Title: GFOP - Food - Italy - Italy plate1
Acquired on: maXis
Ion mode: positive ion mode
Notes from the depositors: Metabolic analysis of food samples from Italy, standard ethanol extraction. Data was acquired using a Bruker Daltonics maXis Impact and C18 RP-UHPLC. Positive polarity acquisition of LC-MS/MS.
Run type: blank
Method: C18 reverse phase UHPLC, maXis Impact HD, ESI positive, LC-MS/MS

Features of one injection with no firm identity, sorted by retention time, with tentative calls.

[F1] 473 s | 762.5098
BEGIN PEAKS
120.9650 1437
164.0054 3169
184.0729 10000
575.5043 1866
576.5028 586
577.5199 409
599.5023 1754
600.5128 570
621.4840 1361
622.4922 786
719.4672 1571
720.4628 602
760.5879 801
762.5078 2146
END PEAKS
Tentative composition C41H74NNaO8P+. Class: Glycerophospholipids.

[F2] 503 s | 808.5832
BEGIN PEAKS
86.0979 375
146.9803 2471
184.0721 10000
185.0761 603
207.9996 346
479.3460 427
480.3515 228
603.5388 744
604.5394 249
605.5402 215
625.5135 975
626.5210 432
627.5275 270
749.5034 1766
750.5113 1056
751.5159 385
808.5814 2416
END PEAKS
Tentative composition C44H84NNaO8P+. Class: Glycerophospholipids. This scan alone may not settle the call.
Assigned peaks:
  808.5814: precursor
  750.5113: C41H76NaO8P+•
  749.5034: C41H75NaO8P+ (loss of C3H9N)
  479.3460: C25H52O6P+
  146.9803: C2H5NaO4P+

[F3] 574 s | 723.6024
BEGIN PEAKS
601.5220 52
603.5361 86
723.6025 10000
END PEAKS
Tentative composition C44H80N2NaO4+. Another ion of the same compound would help confirm this.
Assigned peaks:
  723.6025: precursor
  601.5220: C36H70N2NaO3+

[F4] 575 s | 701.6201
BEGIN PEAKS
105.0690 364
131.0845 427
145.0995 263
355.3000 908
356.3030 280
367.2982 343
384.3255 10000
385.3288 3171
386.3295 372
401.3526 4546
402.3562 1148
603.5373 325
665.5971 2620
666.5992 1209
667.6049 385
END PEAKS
Tentative composition C44H81N2O4+. Class: Fatty Acyls.
Chance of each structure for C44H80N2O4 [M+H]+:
  CCCCCCC(O)CCCCCCCCCCC(=O)NCc1cccc(CNC(=O)CCCCCCCCCCC(O)CCCCCC)c1: 0.28
  CCCCCCC(O)CCCCCCCCCCC(=O)NCc1ccc(CNC(=O)CCCCCCCCCCC(O)CCCCCC)cc1: 0.17
  CCCCCCCC(O)CCCCCCCCCC(=O)NCc1cccc(CNC(=O)CCCCCCCCCC(O)CCCCCCC)c1: 0.03
  other: 0.52
Assigned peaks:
  665.5971: C44H77N2O2+ (loss of 2 H2O)
  401.3526: C26H45N2O+
  384.3255: C26H42NO+
  355.3000: C25H39O+
  131.0845: C10H11+

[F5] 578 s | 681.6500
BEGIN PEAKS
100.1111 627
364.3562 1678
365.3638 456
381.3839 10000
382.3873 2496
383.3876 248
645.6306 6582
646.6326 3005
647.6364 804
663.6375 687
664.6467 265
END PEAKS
Tentatively CCCCCCC(O)CCCCCCCCCCC(=O)NCCCCCCNC(=O)CCCCCCCCCCC(O)CCCCCC or a related isomer (C42H84N2O4, [M+H]+). Class: Fatty Acyls.
Chance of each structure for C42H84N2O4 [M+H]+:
  CCCCCCC(O)CCCCCCCCCCC(=O)NCCCCCCNC(=O)CCCCCCCCCCC(O)CCCCCC: 0.51
  CCCCCCCCC(O)CCCCCCCCC(=O)NCCCCCCNC(=O)CCCCCCCCC(O)CCCCCCCC: 0.04
  other: 0.45
Assigned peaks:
  663.6375: C42H83N2O3+ (loss of H2O)
  645.6306: C42H81N2O2+ (loss of 2 H2O)
  381.3839: C24H49N2O+
  364.3562: C24H46NO+
  100.1111: C6H14N+

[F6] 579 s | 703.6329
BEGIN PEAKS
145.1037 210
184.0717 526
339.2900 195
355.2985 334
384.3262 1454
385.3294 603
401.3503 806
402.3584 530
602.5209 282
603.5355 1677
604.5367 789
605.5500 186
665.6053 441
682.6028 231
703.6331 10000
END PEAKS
Candidate ion formulas, none certain: C44H83N2O4+, score 0.13.

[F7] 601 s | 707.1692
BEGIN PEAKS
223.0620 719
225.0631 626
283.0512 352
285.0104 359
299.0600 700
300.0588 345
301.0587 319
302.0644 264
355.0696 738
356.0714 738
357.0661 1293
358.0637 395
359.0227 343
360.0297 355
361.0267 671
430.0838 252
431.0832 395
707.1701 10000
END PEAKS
Likely siloxane background ion. This scan alone may not settle the call.

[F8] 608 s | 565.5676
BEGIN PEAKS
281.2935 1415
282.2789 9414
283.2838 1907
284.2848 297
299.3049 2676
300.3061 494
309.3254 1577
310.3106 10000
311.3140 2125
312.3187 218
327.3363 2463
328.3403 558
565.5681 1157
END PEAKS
Tentatively N-[2-(hexadecanoylamino)ethyl]octadecanamide, CCCCCCCCCCCCCCCCCC(=O)NCCNC(=O)CCCCCCCCCCCCCCC or a related isomer (C36H72N2O2, [M+H]+). Class: Fatty Acyls.
Chance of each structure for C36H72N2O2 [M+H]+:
  N-[2-(hexadecanoylamino)ethyl]octadecanamide, CCCCCCCCCCCCCCCCCC(=O)NCCNC(=O)CCCCCCCCCCCCCCC: 0.43
  other: 0.57
Assigned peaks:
  565.5681: precursor
  327.3363: C20H43N2O+
  310.3106: C20H40NO+
  309.3254: C20H41N2+
  299.3049: C18H39N2O+
  282.2789: C18H36NO+
  281.2935: C18H37N2+
